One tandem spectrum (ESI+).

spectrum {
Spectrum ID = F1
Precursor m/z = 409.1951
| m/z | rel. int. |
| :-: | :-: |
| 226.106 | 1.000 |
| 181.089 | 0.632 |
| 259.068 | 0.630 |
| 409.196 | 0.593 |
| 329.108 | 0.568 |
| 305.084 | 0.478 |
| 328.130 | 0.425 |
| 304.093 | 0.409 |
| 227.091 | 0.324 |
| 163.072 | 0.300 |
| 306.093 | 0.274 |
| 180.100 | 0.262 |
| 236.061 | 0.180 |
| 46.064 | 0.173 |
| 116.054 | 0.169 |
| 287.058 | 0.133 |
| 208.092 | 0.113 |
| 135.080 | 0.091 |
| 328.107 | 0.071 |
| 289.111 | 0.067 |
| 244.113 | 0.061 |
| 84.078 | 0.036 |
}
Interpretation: Low-mass fragments fit 46.064 C2H8N+. RT = 6.9 min

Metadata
Preparation in this study: UPLC-QTOF-MS of vinegar, positive mode.
Study design: Metabolites in vinegar were profiled by UPLC-QTOF-MS.
Sample metadata: method: positive mode UPLC-QTOF; run type: pooled QC
Data set: Analysis of metabolites in vinegar using UPLC-Qtof-MS
Accession: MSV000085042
